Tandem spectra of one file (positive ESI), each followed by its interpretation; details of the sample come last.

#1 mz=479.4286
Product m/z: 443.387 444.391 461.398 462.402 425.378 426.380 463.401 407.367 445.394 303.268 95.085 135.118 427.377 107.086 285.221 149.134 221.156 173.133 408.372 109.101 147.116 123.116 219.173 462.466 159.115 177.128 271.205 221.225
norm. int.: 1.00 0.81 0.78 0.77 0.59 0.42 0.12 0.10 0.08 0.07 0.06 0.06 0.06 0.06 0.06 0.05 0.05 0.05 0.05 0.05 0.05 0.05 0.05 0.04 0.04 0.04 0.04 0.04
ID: Precursor loses NH3 to 462.402, H2O + NH3 to 444.391. Fragments with one fitting formula: 109.101 C8H13+, 107.086 C8H11+, 95.085 C7H11+. RT = 772 s

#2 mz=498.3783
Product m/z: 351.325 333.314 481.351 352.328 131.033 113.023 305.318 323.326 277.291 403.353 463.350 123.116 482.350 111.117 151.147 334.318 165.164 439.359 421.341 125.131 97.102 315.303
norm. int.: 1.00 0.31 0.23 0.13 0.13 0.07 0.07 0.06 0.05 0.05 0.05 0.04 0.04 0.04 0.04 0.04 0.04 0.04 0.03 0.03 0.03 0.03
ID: Ranked ion formulas (unconfirmed): C28H52NO6+ 0.84. Top candidate: [M+NH4]+ of C28H48O6. Assuming C28H52NO6+: peaks explained: 481.351 C28H49O6+, 351.325 C23H43O2+, 333.314 C23H41O+, 131.033 C5H7O4+, 113.023 C5H5O3+. Precursor loses NH3 to 481.351. RT = 781 s

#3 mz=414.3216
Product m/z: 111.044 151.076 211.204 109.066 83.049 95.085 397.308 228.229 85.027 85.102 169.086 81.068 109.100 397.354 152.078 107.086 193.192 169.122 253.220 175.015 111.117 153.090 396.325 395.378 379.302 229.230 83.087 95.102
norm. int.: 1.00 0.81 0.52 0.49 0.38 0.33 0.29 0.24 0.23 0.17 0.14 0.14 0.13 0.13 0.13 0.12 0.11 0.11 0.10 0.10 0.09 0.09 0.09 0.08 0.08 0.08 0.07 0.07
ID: Fragments with one fitting formula: 151.076 C9H11O2+, 111.117 C8H15+, 111.044 C6H7O2+, 107.086 C8H11+, 95.085 C7H11+, 83.049 C5H7O+. RT = 789 s

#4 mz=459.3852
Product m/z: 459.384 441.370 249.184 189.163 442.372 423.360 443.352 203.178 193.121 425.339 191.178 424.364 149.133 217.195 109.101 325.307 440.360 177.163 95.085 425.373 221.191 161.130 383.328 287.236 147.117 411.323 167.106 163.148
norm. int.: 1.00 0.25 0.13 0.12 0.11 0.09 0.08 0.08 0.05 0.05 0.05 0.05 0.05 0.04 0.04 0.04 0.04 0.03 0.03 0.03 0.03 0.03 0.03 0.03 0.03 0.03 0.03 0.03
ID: Composition C30H51O3+; not identified further. RT = 791 s.
Peak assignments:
m/z 459.384 precursor
m/z 443.352 C29H47O3+
m/z 423.360 C30H47O+
m/z 287.236 C20H31O+
m/z 249.184 C16H25O2+
m/z 221.191 C15H25O+
m/z 217.195 C16H25+
m/z 203.178 C15H23+
m/z 193.121 C12H17O2+
m/z 191.178 C14H23+
m/z 189.163 C14H21+
m/z 177.163 C13H21+
m/z 167.106 C10H15O2+
m/z 109.101 C8H13+
m/z 95.085 C7H11+

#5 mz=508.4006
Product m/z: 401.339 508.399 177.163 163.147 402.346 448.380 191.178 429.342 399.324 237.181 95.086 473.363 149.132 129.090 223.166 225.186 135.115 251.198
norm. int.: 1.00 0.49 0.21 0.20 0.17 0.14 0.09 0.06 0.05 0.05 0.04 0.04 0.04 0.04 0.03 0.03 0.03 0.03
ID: Best ion formula, uncertain: C30H54NO5+. RT = 792 s.
Peak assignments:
m/z 508.399 precursor
m/z 473.363 C30H49O4+
m/z 448.380 C28H50NO3+
m/z 401.339 C27H45O2+
m/z 399.324 C27H43O2+
m/z 177.163 C13H21+
m/z 95.086 C7H11+

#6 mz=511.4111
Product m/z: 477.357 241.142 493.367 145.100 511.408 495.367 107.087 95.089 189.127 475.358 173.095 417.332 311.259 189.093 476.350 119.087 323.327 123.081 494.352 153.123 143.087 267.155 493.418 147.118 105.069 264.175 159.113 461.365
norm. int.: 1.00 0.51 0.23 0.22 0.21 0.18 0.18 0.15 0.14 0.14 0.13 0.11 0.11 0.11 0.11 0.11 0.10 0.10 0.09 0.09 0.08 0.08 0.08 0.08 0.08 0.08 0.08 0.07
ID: Ranked ion formulas (unconfirmed): C29H55N2O5+ 0.09. Fragments with one fitting formula: 145.100 C11H13+. RT = 795 s

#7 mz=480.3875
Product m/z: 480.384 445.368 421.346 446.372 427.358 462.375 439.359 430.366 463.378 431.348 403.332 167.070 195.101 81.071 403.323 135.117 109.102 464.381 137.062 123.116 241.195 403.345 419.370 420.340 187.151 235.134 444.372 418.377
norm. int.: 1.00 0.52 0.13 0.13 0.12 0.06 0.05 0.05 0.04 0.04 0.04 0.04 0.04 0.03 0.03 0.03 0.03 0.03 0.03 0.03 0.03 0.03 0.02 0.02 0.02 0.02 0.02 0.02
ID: Precursor loses H2O to 462.375. RT = 798 s

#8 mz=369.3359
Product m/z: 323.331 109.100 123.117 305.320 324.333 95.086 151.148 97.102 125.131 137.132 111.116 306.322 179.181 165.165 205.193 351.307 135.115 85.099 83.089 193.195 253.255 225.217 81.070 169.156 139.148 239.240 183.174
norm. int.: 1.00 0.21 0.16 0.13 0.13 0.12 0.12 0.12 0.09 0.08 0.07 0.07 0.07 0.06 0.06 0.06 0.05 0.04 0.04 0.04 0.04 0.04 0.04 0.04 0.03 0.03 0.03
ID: Best ion formula, uncertain: C23H45O3+. RT = 811 s.
Peak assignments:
m/z 323.331 C22H43O+
m/z 305.320 C22H41+
m/z 193.195 C14H25+
m/z 165.165 C12H21+
m/z 151.148 C11H19+
m/z 137.132 C10H17+
m/z 111.116 C8H15+
m/z 109.100 C8H13+
m/z 97.102 C7H13+
m/z 95.086 C7H11+
m/z 81.070 C6H9+

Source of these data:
Source given for the study: eudicotyledons
MS platform: Maxis II q-TOF
Study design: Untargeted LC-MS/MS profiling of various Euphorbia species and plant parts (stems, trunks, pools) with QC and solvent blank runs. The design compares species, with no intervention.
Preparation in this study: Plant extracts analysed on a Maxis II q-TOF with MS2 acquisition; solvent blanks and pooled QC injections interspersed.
Title: Various plant parts
Keywords: Euphorbia, LC-MS
